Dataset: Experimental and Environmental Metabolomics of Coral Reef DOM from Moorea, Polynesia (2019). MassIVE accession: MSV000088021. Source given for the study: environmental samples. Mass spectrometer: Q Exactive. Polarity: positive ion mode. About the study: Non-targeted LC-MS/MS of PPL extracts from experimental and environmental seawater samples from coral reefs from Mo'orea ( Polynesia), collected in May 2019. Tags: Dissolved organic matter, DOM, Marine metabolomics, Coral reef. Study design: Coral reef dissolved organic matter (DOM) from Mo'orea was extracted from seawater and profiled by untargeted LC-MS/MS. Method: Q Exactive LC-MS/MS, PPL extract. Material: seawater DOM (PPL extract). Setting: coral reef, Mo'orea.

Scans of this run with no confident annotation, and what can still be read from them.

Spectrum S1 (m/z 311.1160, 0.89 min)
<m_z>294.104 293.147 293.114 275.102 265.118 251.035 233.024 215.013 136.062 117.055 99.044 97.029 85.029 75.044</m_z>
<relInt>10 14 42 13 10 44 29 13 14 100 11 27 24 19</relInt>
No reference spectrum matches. Formula: undetermined. Fragments with one fitting formula: 117.055 C5H9O3+, 99.044 C5H7O2+, 97.029 C5H5O2+, 85.029 C4H5O2+, 75.044 C3H7O2+.

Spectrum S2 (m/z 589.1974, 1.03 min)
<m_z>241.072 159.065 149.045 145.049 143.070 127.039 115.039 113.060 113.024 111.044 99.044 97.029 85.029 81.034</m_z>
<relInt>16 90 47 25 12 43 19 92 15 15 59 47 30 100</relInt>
<ann>"C11H13O6+" "C7H11O4+" "C5H9O5+" "C6H9O4+" "C7H11O3+" "C6H7O3+" "C5H7O3+" "C6H9O2+" "C5H5O3+" "C6H7O2+" "C5H7O2+" "C5H5O2+" "C4H5O2+" "C5H5O+"</ann>
Ion formula probably C22H37O18+. Estimated probability 0.70.

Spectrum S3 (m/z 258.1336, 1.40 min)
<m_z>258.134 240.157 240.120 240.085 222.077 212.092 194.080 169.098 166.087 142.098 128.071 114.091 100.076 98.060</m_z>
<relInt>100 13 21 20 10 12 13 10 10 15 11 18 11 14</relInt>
<ann>"C12H20NO5+ (precursor)" "" "" "" "" "C10H14NO4+ loss of C2H6O" "C10H12NO3+ loss of C2H8O2" "" "C9H12NO2+ loss of C3H8O3" "" "C6H10NO2+" "C6H12NO+" "C5H10NO+" "C5H8NO+"</ann>
Ion formula probably C12H20NO5+. Estimated probability 0.72.

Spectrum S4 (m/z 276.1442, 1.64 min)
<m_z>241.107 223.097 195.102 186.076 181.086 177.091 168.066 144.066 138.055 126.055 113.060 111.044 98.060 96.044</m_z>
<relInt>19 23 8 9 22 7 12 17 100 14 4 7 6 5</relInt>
<ann>"C12H17O5+ loss of H2O + NH3" "C12H15O4+ loss of 2 H2O + NH3" "C11H15O3+ loss of CH7NO3" "C8H12NO4+ loss of C4H10O2" "C10H13O3+ loss of C2H9NO3" "C11H13O2+ loss of CH9NO4" "" "C6H10NO3+" "C7H8NO2+" "C6H8NO2+" "C6H9O2+" "C6H7O2+" "C5H8NO+" "C5H6NO+"</ann>
Ion formula probably C12H22NO6+. Another ion of the same compound would help confirm this. Estimated probability 0.75.

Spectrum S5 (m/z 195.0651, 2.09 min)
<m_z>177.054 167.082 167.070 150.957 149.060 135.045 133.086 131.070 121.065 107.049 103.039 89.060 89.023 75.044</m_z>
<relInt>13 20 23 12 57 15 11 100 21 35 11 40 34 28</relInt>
<ann>"C10H9O3+ loss of H2O" "" "C9H11O3+ loss of CO" "" "C9H9O2+ loss of CH2O2" "C8H7O2+ loss of C2H4O2" "" "" "C8H9O+ loss of C2H2O3" "C7H7O+ loss of C3H4O3" "C4H7O3+ loss of C6H4O" "" "C3H5O3+" "C3H7O2+"</ann>
Ion formula C10H11O4+; adduct and structure open. Estimated probability 0.99.

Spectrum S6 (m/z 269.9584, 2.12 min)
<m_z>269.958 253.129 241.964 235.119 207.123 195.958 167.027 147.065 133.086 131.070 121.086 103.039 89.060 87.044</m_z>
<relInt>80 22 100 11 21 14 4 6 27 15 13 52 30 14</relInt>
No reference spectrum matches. Formula: undetermined. Neutral losses: CO to 241.964, C2H2O3 to 195.958.

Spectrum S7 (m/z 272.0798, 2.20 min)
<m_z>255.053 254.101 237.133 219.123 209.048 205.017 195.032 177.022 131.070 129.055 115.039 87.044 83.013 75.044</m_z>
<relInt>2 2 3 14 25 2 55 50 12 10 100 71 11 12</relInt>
<ann>"" "" "" "" "C7H13O5S+ loss of CH5NO2" "" "C6H11O5S+ loss of C2H7NO2" "C6H9O4S+ loss of C2H9NO3" "C6H11O3+" "C6H9O3+" "C5H7O3+" "C4H7O2+" "C4H3O2+" "C3H7O2+"</ann>
Ion C8H18NO7S+, likely [M+NH4]+ of C8H14O7S; structure open. Estimated probability 0.78.

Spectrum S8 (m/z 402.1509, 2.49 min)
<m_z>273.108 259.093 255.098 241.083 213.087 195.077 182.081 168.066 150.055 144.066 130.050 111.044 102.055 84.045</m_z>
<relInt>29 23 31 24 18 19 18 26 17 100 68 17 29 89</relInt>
<ann>"C11H17N2O6+" "C10H15N2O6+" "C11H15N2O5+" "C10H13N2O5+" "C9H13N2O4+" "C9H11N2O3+" "C9H12NO3+" "C8H10NO3+" "C8H8NO2+" "C6H10NO3+" "C5H8NO3+" "C6H7O2+" "C4H8NO2+" "C4H6NO+"</ann>
Ion formula C16H24N3O9+; adduct and structure open. A better scan would help confirm this. Estimated probability 0.95.

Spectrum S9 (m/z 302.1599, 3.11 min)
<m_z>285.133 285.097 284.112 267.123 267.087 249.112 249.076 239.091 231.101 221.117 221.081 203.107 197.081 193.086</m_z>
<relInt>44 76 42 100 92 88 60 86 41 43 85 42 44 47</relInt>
<ann>"C14H21O6+ loss of NH3" "" "" "C14H19O5+ loss of H2O + NH3" "" "C14H17O4+ loss of 2 H2O + NH3" "" "C12H15O5+ loss of C2H9NO" "C14H15O3+ loss of H9NO3" "C13H17O3+ loss of CH7NO3" "C12H13O4+ loss of C2H11NO2" "C13H15O2+ loss of CH9NO4" "C10H13O4+" "C11H13O3+"</ann>
Ion formula probably C14H24NO6+. Estimated probability 0.56.

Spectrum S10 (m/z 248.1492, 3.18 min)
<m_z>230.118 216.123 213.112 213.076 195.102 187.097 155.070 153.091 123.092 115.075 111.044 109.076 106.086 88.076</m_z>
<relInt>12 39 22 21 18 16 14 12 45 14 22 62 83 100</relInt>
<ann>"" "C10H18NO4+ loss of CH4O" "C11H17O4+ loss of H2O + NH3" "" "C11H15O3+ loss of 2 H2O + NH3" "C9H15O4+ loss of C2H7NO" "C8H11O3+ loss of C3H11NO2" "C9H13O2+ loss of C2H9NO3" "" "C6H11O2+" "C6H7O2+" "" "C4H12NO2+" "C4H10NO+"</ann>
Ion formula probably C11H22NO5+. Estimated probability 0.54.

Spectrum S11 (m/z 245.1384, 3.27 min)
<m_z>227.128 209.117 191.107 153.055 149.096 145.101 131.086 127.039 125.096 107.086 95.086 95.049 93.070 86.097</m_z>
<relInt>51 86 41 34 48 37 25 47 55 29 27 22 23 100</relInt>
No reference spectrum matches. Formula: undetermined. Neutral losses: H2O to 227.128, 2 H2O to 209.117, 3 H2O to 191.107. Fragments with one fitting formula: 127.039 C6H7O3+, 125.096 C8H13O+, 107.086 C8H11+, 95.086 C7H11+, 95.049 C6H7O+, 93.070 C7H9+, 86.097 C5H12N+. Possible markers: 86.097 (leucine or isoleucine immonium).

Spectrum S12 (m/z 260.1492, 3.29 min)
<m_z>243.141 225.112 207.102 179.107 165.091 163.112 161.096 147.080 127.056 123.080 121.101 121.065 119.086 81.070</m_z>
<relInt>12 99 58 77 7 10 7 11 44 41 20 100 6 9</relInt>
<ann>"" "C12H17O4+ loss of H2O + NH3" "C12H15O3+ loss of 2 H2O + NH3" "C11H15O2+ loss of CH7NO3" "C10H13O2+ loss of C2H9NO3" "C11H15O+ loss of CH7NO4" "C11H13O+ loss of CH9NO4" "C10H11O+" "" "C8H11O+" "" "C8H9O+" "C9H11+" "C6H9+"</ann>
Ion formula probably C12H22NO5+. Estimated probability 0.89.

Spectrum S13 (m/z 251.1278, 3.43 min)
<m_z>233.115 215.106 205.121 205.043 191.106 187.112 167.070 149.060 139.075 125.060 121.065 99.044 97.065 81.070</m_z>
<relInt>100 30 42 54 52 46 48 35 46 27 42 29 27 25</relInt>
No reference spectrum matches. Formula: undetermined. Neutral losses: 2 H2O to 215.106, C2H4O2 to 191.106, CH2O2 + H2O to 187.112. Fragments with one fitting formula: 167.070 C9H11O3+, 139.075 C8H11O2+, 125.060 C7H9O2+, 121.065 C8H9O+, 99.044 C5H7O2+, 97.065 C6H9O+, 81.070 C6H9+.

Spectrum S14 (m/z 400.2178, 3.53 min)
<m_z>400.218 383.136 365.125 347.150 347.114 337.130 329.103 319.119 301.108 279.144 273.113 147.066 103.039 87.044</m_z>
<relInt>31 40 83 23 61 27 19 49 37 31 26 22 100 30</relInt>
Ion C16H34NO10+, likely [M+NH4]+ of C16H30O10; structure open. Some main peaks are unassigned, so the spectrum may be mixed.

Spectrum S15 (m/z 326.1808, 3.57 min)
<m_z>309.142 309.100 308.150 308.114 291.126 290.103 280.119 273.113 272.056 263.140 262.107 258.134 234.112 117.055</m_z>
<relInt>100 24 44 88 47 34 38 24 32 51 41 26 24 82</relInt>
Ion formula C13H28NO8+; adduct and structure open. A better scan would help confirm this.
